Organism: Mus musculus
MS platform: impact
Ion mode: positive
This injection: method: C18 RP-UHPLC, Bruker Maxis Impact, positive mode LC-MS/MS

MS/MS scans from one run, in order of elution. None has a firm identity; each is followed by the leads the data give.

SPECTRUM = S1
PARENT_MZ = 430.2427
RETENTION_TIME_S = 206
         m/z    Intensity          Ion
    216.1229         1000 C10H18NO4+
    159.0648          336   C7H11O4+
    120.0803          191    C8H10N+
    129.1048          187
    123.1161          183     C9H15+
     86.0973          141
    115.0397          114    C5H7O3+
    430.2429           96  precursor
     84.0814           92    C5H10N+
    217.1261           84
    242.1379           78 C12H20NO4+ loss of C9H16O4
    173.1285           76
     99.0441           74    C5H7O2+
    229.1562           65
    159.0915           51
    136.0751           50   C8H10NO+
    284.1247           49
    263.1048           47
Interpretation: Tentatively COC(=O)CCC(=O)OCCN1C(C)(C)CC(OC(=O)CCC(=O)OC)CC1(C)C (C21H35NO8, [M+H]+). This scan alone may not settle the call. (p = 0.70).
Possible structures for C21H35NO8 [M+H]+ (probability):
- COC(=O)CCC(=O)OCCN1C(C)(C)CC(OC(=O)CCC(=O)OC)CC1(C)C: 70%
- none of these: 30%

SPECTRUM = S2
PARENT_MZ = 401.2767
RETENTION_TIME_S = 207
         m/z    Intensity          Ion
    120.0799         1000    C8H10N+
    207.1131          727 C11H15N2O2+ loss of C8H22N2O3
    143.1162          257
     86.0970          230    C5H12N+
    129.1011          227  C6H13N2O+
    162.0920          220  C10H12NO+
    165.0186          178    C8H5O4+
    285.0741          128
    144.0806          128   C10H10N+
    110.0709          124    C5H8N3+
    208.1136          112
    121.0833          102
    166.0818           83 C4H12N3O4+
    159.0913           69  C10H11N2+
    183.0297           59
    130.0628           58
    163.1117           54   C11H15O+
    173.1293           54
Interpretation: Ion C19H37N4O5+, likely [M+H]+ of C19H36N4O5; structure open. This scan alone may not settle the call. (p = 0.84)

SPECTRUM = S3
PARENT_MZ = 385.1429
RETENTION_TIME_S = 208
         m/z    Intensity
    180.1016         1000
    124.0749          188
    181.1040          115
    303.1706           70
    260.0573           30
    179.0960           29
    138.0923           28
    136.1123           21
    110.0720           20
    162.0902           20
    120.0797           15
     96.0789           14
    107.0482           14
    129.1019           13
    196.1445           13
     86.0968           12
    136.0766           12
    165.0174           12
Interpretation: Formula candidates: C17H25N2O6S+ (score 0.31, explains 72%).

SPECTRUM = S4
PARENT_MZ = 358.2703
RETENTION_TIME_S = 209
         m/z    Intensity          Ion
     86.0972         1000    C5H12N+
    199.1802          386 C11H23N2O+ loss of C7H13NO3
    245.1860          193 C12H25N2O3+ loss of C6H11NO
    120.0802           97    C8H10N+
    204.0653           95
    227.1744           68 C12H23N2O2+ loss of C6H13NO2
    137.0607           53
    200.1819           49
     87.1013           47
     84.0846           34
    130.0636           31
Interpretation: Tentatively Leu-Leu-Ile, CCC(C)C(NC(=O)C(CC(C)C)NC(=O)C(N)CC(C)C)C(=O)O or a related isomer (C18H35N3O4, [M+H]+). This scan alone may not settle the call. (p = 0.50).
Possible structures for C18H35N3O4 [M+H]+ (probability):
- Leu-leu-leu, CC(C)CC(N)C(=O)NC(CC(C)C)C(=O)NC(CC(C)C)C(=O)O: 12%
- Leu-Leu-Ile, CCC(C)C(NC(=O)C(CC(C)C)NC(=O)C(N)CC(C)C)C(=O)O: 3%
- Ile-Ile-Ile, CCC(C)C(N)C(=O)NC(C(=O)NC(C(=O)O)C(C)CC)C(C)CC: 3%
- none of these: 82%

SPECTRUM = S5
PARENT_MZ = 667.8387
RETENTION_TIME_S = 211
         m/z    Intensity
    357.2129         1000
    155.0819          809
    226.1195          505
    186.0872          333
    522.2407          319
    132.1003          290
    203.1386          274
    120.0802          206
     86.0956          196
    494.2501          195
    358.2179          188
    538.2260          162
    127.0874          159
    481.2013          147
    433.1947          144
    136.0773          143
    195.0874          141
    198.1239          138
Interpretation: Fragments with one fitting formula: 120.0802 C8H10N+.

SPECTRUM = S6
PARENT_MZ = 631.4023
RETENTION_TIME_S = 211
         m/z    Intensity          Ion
    213.1601         1000 C11H21N2O2+
    185.1646          931 C10H21N2O+
    383.2310          729
    270.1449          716 C12H20N3O4+
    365.2183          428 C18H29N4O4+
    314.2083          416
    187.1067          374 C8H15N2O3+
     86.0970          313    C5H12N+
    482.2979          283
    129.1030          281  C6H13N2O+
    159.1115          266
    189.0882          260    C8H9N6+
    231.1710          246
    401.2388          246 C18H33N4O6+
    288.1504          240 C7H22N5O7+
    500.3073          214 C23H42N5O7+ loss of C6H13NO2
    296.2000          206  C20H26NO+
    214.1579          199   C15H20N+
Interpretation: Tentatively CC(C)CC(N)C(=O)NC(C(=O)NC(C(=O)NC(C(=O)NC(CO)C(=O)NC(CC(C)C)C(=O)O)C(C)C)C(C)O)C(C)C or a related isomer (C29H54N6O9, [M+H]+). (p = 0.51)

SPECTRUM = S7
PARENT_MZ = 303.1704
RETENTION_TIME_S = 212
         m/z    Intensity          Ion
    180.1014         1000 C10H14NO2+ loss of C7H9NO
    124.0757          264 C7H10NO+ loss of C10H13NO2
    138.0916          164 C8H12NO+ loss of C9H11NO2
    120.0810          138 C8H10N+ loss of C9H13NO3
    181.1044           89
    145.1021           80
    121.0868           77
     96.0840           76
    245.0698           72
    227.0609           68
    229.0863           61 C14H13O3+ loss of C3H10N2
    263.0836           51
    110.0707           40
Interpretation: Ion formula probably C17H23N2O3+. (p = 0.53)

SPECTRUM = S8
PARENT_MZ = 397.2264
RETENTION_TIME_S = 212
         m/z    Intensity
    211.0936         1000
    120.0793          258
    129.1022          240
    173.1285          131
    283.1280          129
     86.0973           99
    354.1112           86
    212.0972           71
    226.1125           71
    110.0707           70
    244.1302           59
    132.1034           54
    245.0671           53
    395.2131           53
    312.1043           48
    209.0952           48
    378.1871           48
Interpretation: Fragments with one fitting formula: 173.1285 C8H17N2O2+, 129.1022 C6H13N2O+, 110.0707 C5H8N3+.

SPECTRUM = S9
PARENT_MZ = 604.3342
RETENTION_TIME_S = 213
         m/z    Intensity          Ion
    229.1549         1000 C11H21N2O3+
    219.1489          366 C13H19N2O+
    247.1447          244
    120.0809          164    C8H10N+
    230.1578          142
    209.0922          101 C10H13N2O3+
    181.0963           86 C9H13N2O2+
    132.1023           80  C6H14NO2+
    376.1856           70 C19H26N3O5+
    340.1878           64
    277.1174           61 C14H17N2O4+
    220.1528           48
    248.1474           35
    358.1988           32
    183.1489           29
     72.0812           27
    121.0861           25
    200.1392           23
Interpretation: Ion C30H46N5O8+, likely [M+H]+ of C30H45N5O8; structure open. Likely class: Polypeptides. (p = 0.85)

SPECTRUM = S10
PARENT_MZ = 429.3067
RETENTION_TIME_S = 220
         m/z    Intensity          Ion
    180.1020         1000 C10H14NO2+
    157.1331          477  C8H17N2O+
     86.0963          434    C5H12N+
    185.1268          261
    181.1045          257
    245.1869          121
    120.0805           66    C8H10N+
    199.1801           64 C11H23N2O+
    126.0907           58   C7H12NO+
    129.1027           55  C6H13N2O+
    132.1027           43
     84.0815           34
    186.1295           28
    201.1231           27
    116.0708           26
Interpretation: Ion C21H41N4O5+, likely [M+H]+ of C21H40N4O5; structure open. Likely class: Polypeptides. This scan alone may not settle the call. (p = 0.90)

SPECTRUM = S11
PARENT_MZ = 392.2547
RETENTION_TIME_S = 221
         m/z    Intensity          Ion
    120.0806         1000    C8H10N+
     86.0971          273    C5H12N+
    233.1634          117 C14H21N2O+ loss of C7H13NO3
    121.0836          110
    279.1689           76 C15H23N2O3+ loss of C6H11NO
    199.1787           69
    280.1723           40
    103.0551           36
    180.1049           33
Interpretation: Tentatively Phe-Leu-Ile, CCC(C)C(NC(=O)C(CC(C)C)NC(=O)C(N)Cc1ccccc1)C(=O)O or a related isomer (C21H33N3O4, [M+H]+). (p = 0.52)

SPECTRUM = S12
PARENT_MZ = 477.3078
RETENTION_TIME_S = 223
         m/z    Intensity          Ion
    185.1646         1000 C10H21N2O+
     86.0965          635    C5H12N+
    213.1591          533 C11H21N2O2+
    173.1281          338 C8H17N2O2+
    265.1545          297 C14H21N2O3+
    171.1499          295
    166.0856          280  C9H12NO2+
    201.1234          186 C9H17N2O3+
    263.1383          163 C14H19N2O3+
    120.0807          160    C8H10N+
     72.0800          155    C4H10N+
    159.0888          124
    186.1664          100
    199.1445           99 C10H19N2O2+
    132.0816           87
    214.1608           85
    110.0713           81    C5H8N3+
    188.0662           81 C6H10N3O4+
Interpretation: Ion C25H41N4O5+, likely [M+H]+ of C25H40N4O5; structure open. Likely class: Polypeptides. (p = 0.90).
Possible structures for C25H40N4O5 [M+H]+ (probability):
- CC(C)CC(N)C(=O)NC(C(=O)NC(C(=O)NC(Cc1ccccc1)C(=O)O)C(C)C)C(C)C (in silico): 10%
- CCC(C)C(N)C(=O)NC(C(=O)NC(C(=O)NC(Cc1ccccc1)C(=O)O)C(C)C)C(C)C (in silico): 4%
- CC(C)CC(NC(=O)C(N)C(C)C)C(=O)NC(C(=O)NC(Cc1ccccc1)C(=O)O)C(C)C (in silico): 3%
- none of these: 83%

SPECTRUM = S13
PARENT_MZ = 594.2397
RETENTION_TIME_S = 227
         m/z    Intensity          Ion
    335.2368         1000   C24H31O+
    478.2623          997 C22H40NO10+ loss of C4H4S2
    460.2517          708 C22H38NO9+ loss of C4H6OS2
    208.0637          334 C7H14NO4S+
    479.2645          323
    126.0217          296  C2H8NO3S+
    336.2409          255
    353.2472          251  C24H33O2+
    227.1420          211   C16H19O+
    462.2653          207
    461.2559          192
    317.2267          171    C24H29+
    480.2738          156
    253.1590          121   C18H21O+
    337.2493          103
    199.1483           79    C15H19+
    354.2510           73
    229.1578           63   C16H21O+
Interpretation: Ion C26H44NO10S2+, likely [M+H]+ of C26H43NO10S2; structure open. Likely class: Steroids and steroid derivatives. (p = 0.85).
Possible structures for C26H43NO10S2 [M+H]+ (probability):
- CC(CCC(=O)NCCS(=O)(=O)O)C1CCC2C3C(=O)CC4CC(OS(=O)(=O)O)CCC4(C)C3CC(O)C12C (in silico): 4%
- CC(CCC(=O)NCCS(=O)(=O)O)C1CCC2C3C(OS(=O)(=O)O)CC4CC(=O)CCC4(C)C3CC(O)C12C (in silico): 3%
- CC(CCC(=O)NCCS(=O)(=O)O)C1CCC2C3C(O)CC4CC(=O)CCC4(C)C3CC(OS(=O)(=O)O)C12C (in silico): 3%
- none of these: 90%

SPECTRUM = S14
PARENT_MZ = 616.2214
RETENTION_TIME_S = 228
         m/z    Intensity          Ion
    462.2665         1000
    502.2599          945 C22H41NNaO10+ loss of C4H2S2
    520.2700          903 C26H43NNaO6S+ loss of O4S
    148.0038          838 C2H7NNaO3S+
    540.0051          647
    484.2479          542 C25H40O7S+•
    536.2622          457 C26H43NNaO7S+ loss of SO3
    463.2692          417
    395.2540          388 C24H36NaO3+
    393.2405          338
    337.2515          327   C24H33O+
    558.0186          294
    503.2602          242 C26H40NaO8+ loss of H3NO2S2
    480.2762          236
    538.2762          226
    411.2510          215 C24H36NaO4+
    518.2507          207
    485.2491          199
Interpretation: Ion formula probably C26H43NNaO10S2+. Likely class: Steroids and steroid derivatives. (p = 0.65)

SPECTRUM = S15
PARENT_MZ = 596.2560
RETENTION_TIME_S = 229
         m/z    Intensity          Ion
    462.2674         1000 C22H40NO9+ loss of C4H6OS2
    337.2529          456   C24H33O+
    463.2709          310
    319.2426          139    C24H31+
    126.0219          134  C2H8NO3S+
    338.2562          127
    227.1430          117   C16H19O+
    208.0639          115 C7H14NO4S+
    480.2774           82
    464.2687           75
    209.1327           60    C16H17+
    213.1635           57    C16H21+
    227.1792           49    C17H23+
    199.1481           47    C15H19+
    320.2452           41
    159.1166           35
    241.1943           34
    481.2815           27
Interpretation: Tentatively 3-Sulfocholyltaurine, CC(CCC(=O)NCCS(=O)(=O)O)C1CCC2C3C(O)CC4CC(OS(=O)(=O)O)CCC4(C)C3CC(O)C12C or a related isomer (C26H45NO10S2, [M+H]+). Likely class: Steroids and steroid derivatives. (p = 0.53).
Possible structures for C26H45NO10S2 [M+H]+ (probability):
- 3-Sulfocholyltaurine, CC(CCC(=O)NCCS(=O)(=O)O)C1CCC2C3C(O)CC4CC(OS(=O)(=O)O)CCC4(C)C3CC(O)C12C: 40%
- CC(CCC(=O)NCCS(=O)(=O)O)C1CCC2C3C(OS(=O)(=O)O)CC4CC(O)CCC4(C)C3CC(O)C12C: 13%
- CC(CCC(=O)NCCS(=O)(=O)O)C1CCC2C3C(OS(=O)(=O)O)C(O)C4CC(O)CCC4(C)C3CCC12C: 6%
- none of these: 41%

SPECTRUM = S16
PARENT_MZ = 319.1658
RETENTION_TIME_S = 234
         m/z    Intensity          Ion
    148.0754         1000 C9H10NO+ loss of C8H13NO3
    194.0806          733 C10H12NO3+ loss of C7H11NO
    166.0863          538 C9H12NO2+ loss of C8H11NO2
    134.0602          251 C8H8NO+ loss of C9H15NO3
    176.0702          194 C10H10NO2+ loss of C7H13NO2
    195.0845           93
    149.0813           92
    135.0678           90
    124.0759           64 C7H10NO+ loss of C10H13NO3
    167.0888           58
    106.0663           48
    136.0736           45
    107.0731           34
    259.1436           34
    132.0802           32
    150.0898           28
    120.0807           26
    177.0761           26
Interpretation: Ion C17H23N2O4+, likely [M+H]+ of C17H22N2O4; structure open. (p = 0.88)

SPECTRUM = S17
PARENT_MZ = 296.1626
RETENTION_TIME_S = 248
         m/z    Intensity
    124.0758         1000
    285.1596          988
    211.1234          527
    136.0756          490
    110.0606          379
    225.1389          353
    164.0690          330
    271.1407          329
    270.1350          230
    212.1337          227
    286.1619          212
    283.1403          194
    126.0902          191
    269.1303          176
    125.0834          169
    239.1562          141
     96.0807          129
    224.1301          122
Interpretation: Fragments with one fitting formula: 136.0756 C8H10NO+, 124.0758 C7H10NO+, 96.0807 C6H10N+.

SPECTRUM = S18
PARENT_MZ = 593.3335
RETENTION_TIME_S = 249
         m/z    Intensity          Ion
    344.1725         1000 C19H24N2O4+•
    343.1655          804 C19H23N2O4+
    593.3334          352  precursor
    468.2495          218 C26H34N3O5+ loss of C7H11NO
    345.1761          203
    469.2560          180
    591.3180           66
    470.2602           50
    466.2347           29
    467.2404           27
    346.1791           25
    271.1441           14
    285.1591           13
    325.1542           10
Interpretation: Ion C33H45N4O6+, likely [M+H]+ of C33H44N4O6; structure open. Likely class: Tetrapyrroles and derivatives. (p = 0.88).
Possible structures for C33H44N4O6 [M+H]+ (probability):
- CCC1=C(C)C(=O)NC1CC1=NC(=Cc2[nH]c(CC3NC(=O)C(CC)C3C)c(C)c2CCC(=O)O)C(CCC(=O)O)=C1C (in silico): 12%
- CCC=C(C)C(Cc1[nH]c(C=C2N=C(CC3NC(=O)C(C)=C3CC)C(C)=C2CCC(=O)O)c(CCC(=O)O)c1C)NC=O: 4%
- none of these: 84%

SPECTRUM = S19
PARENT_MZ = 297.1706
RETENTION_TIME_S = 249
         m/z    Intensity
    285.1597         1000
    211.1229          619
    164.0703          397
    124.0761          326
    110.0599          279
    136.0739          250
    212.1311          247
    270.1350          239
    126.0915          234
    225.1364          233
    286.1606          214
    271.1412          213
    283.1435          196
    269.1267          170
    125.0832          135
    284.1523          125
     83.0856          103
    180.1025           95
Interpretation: Fragments with one fitting formula: 126.0915 C7H12NO+, 110.0599 C6H8NO+, 83.0856 C6H11+.

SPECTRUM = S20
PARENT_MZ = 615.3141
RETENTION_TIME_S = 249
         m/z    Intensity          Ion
    615.3146         1000  precursor
    365.1481          763 C21H21N2O4+
    490.2307          474 C26H33N3NaO5+ loss of C7H11NO
    366.1538          455
    613.3012          411
    491.2361          374
    492.2469          264
    202.0840          213 C10H13NNaO2+
    325.1503          173 C14H21N4O5+
    367.1589          146
    313.1535          143 C18H21N2O3+
    343.1625           94 C17H24N2NaO4+
    446.2411           75 C25H33N3NaO3+ loss of C8H11NO3
    321.1606           72
    148.0763           65   C9H10NO+
    344.1761           54
     86.0975           52
    326.1534           50
Interpretation: Tentatively Urobilinogen, CCC1=C(C)C(Cc2[nH]c(Cc3[nH]c(CC4NC(=O)C(C)=C4CC)c(C)c3CCC(=O)O)c(CCC(=O)O)c2C)NC1=O (C33H44N4O6, [M+Na]+). (p = 0.60).
Possible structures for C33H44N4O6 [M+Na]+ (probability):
- Urobilinogen, CCC1=C(C)C(Cc2[nH]c(Cc3[nH]c(CC4NC(=O)C(C)=C4CC)c(C)c3CCC(=O)O)c(CCC(=O)O)c2C)NC1=O: 60%
- CCC1=C(C)C(Cc2[nH]c(Cc3[nH]c(CC4NC(=O)C(CC)=C4C)c(C)c3CCC(=O)O)c(CCC(=O)O)c2C)NC1=O: 5%
- none of these: 35%

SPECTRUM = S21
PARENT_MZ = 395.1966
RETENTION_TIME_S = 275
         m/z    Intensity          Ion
    271.1201         1000 C16H17NO3+•
    272.1264          575
    226.1239          174
    212.1065          147 C14H14NO+ loss of C9H13NO3
    151.0750           87   C9H11O2+
    273.1314           77
    124.0772           73
    395.1944           63  precursor
    270.1105           54
    332.2210           43
    198.0919           41 C13H12NO+ loss of C10H15NO3
    213.1146           35
    227.1252           35
    120.0801           34
    254.1187           33
    182.1513           27
    108.0484           21
    191.1044           20
Interpretation: Ion formula probably C23H27N2O4+. (p = 0.81)

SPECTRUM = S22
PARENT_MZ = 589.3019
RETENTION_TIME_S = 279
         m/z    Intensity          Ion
    464.2195         1000 C31H30NO3+ loss of C2H11N3O3
    465.2250          937
    466.2317          610 C26H32N3O5+ loss of C7H9NO
    589.3039          313  precursor
    421.2355          206 C27H33O4+ loss of C6H8N4O2
    406.2109          192 C24H28N3O3+ loss of C9H13NO3
    348.2080          166 C24H28O2+•
    392.1945          140 C20H28N2O6+•
    467.2338          128
    299.1398          127
    346.1903          108 C22H24N3O+
    447.2172           72 C28H31O5+ loss of C5H10N4O
    422.2379           63
    405.2038           59
    349.2062           58 C14H29N4O6+
    333.1826           51
    407.2143           45
    462.2053           45 C31H28NO3+ loss of C2H13N3O3
Interpretation: Ion C33H41N4O6+, likely [M+H]+ of C33H40N4O6; structure open. Likely class: Tetrapyrroles and derivatives. (p = 0.87).
Possible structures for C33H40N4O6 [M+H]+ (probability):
- CC=C1C(=CC2=NC(=Cc3[nH]c(CC4NC(=O)C(CC)=C4C)c(C)c3CCC(=O)O)C(CCC(=O)O)=C2C)NC(=O)C1C (in silico): 13%
- none of these: 87%

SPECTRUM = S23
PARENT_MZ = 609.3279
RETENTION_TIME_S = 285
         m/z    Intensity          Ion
    166.0857         1000  C9H12NO2+
    148.0759          429   C9H10NO+
    291.1704          428 C16H23N2O3+
    273.1594          154 C16H21N2O2+
    168.1006          137
    167.0903          105
    293.1865          103 C16H25N2O3+
    482.2259           99 C26H32N3O6+ loss of C7H13NO
    607.3250           62
    150.0923           62
    571.2599           53
    357.1460           49
    275.1760           42
    180.1020           40
    292.1740           39
    231.1470           38
    274.1636           34
    149.0823           33
Interpretation: Ion C33H45N4O7+, likely [M+H]+ of C33H44N4O7; structure open. Likely class: Tetrapyrroles and derivatives. (p = 0.85).
Possible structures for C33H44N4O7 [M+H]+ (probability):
- CCC1=C(C)C(Cc2[nH]c(Cc3[nH]c(CC4NC(=O)C(C)=C4CCO)c(C)c3CCC(=O)O)c(CCC(=O)O)c2C)NC1=O: 10%
- none of these: 90%

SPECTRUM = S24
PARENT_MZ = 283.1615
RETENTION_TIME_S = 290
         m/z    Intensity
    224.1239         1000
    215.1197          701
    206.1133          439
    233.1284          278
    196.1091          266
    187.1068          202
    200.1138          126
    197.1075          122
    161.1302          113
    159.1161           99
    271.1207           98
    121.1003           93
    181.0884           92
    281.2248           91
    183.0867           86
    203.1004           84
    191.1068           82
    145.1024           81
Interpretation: No annotation.

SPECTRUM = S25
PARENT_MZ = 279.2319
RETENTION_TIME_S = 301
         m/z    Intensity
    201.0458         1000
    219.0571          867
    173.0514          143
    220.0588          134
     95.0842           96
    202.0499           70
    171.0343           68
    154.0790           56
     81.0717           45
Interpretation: The ion is C18H31O2+. This scan alone may not settle the call. Much of the strong signal is not assigned to this ion.
